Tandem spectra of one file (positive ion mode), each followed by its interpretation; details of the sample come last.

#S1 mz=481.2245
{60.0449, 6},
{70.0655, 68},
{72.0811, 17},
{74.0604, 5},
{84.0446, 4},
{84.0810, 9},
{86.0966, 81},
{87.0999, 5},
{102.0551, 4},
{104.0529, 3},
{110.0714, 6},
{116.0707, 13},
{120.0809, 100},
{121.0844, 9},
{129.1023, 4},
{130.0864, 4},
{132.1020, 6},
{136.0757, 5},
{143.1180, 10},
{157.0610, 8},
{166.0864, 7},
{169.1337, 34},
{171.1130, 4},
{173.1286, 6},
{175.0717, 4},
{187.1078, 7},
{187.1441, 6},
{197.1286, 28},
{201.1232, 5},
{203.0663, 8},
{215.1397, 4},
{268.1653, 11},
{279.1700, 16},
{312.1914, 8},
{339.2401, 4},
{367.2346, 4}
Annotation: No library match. No confident formula. Fragments with one fitting formula: 157.0610 C6H9N2O3+, 116.0707 C5H10NO2+, 110.0714 C5H8N3+, 86.0966 C5H12N+, 84.0810 C5H10N+, 74.0604 C3H8NO+, 72.0811 C4H10N+, 70.0655 C4H8N+, 60.0449 C2H6NO+. Often a marker: 86.0966 (leucine or isoleucine immonium), 70.0655 (proline immonium); isomers are possible. Observed at 148 s.

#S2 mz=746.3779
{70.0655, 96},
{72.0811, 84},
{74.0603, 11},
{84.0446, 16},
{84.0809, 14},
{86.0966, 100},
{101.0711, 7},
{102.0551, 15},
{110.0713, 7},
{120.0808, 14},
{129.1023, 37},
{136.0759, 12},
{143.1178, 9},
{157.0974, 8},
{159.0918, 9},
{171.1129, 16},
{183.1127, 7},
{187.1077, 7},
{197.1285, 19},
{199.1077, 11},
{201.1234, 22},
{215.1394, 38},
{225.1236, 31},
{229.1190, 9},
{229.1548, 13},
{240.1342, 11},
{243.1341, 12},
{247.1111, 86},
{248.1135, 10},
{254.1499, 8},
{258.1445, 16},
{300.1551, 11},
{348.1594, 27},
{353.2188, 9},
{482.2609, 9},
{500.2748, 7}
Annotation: Tentative composition C32H56N7O11S+. Confidence 0.52. Observed at 148 s.
Fragment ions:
- 70.0655 = C4H8N+
- 72.0811 = C4H10N+
- 74.0603 = C3H8NO+
- 84.0446 = C4H6NO+
- 84.0809 = C5H10N+
- 86.0966 = C5H12N+
- 101.0711 = C4H9N2O+
- 102.0551 = C4H8NO2+
- 110.0713 = C5H8N3+
- 136.0759 = C8H10NO+
- 143.1178 = C7H15N2O+
- 157.0974 = C7H13N2O2+
- 159.0918 = C10H11N2+
- 171.1129 = C8H15N2O2+
- 183.1127 = C9H15N2O2+
- 187.1077 = C8H15N2O3+
- 197.1285 = C10H17N2O2+
- 199.1077 = C9H15N2O3+
- 201.1234 = C9H17N2O3+
- 215.1394 = C10H19N2O3+
- 225.1236 = C11H17N2O3+
- 229.1548 = C11H21N2O3+
- 240.1342 = C11H18N3O3+
- 243.1341 = C11H19N2O4+
- 254.1499 = C12H20N3O3+
- 258.1445 = C11H20N3O4+
- 300.1551 = C13H22N3O5+

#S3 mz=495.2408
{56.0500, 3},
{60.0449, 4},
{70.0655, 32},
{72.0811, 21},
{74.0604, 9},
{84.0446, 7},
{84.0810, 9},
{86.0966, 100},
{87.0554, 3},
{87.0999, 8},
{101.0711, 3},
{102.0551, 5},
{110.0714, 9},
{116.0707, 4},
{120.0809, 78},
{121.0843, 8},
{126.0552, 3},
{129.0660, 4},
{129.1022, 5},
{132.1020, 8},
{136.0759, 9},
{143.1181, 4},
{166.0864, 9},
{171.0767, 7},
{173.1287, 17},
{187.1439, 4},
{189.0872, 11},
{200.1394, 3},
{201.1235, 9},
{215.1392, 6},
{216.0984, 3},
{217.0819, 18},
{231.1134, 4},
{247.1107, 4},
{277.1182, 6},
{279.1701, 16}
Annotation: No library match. No confident formula. Fragments with one fitting formula: 171.0767 C7H11N2O3+, 136.0759 C8H10NO+, 102.0551 C4H8NO2+, 86.0966 C5H12N+, 84.0810 C5H10N+, 84.0446 C4H6NO+, 74.0604 C3H8NO+, 72.0811 C4H10N+, 70.0655 C4H8N+. Often a marker: 86.0966 (leucine or isoleucine immonium), 70.0655 (proline immonium); isomers are possible. Observed at 148 s.

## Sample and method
Organism: Mus musculus
Acquired on: Q Exactive
Material: feces
Method: C18 UHPLC, Q Exactive, positive mode
Strain: C57BL/6N
Study: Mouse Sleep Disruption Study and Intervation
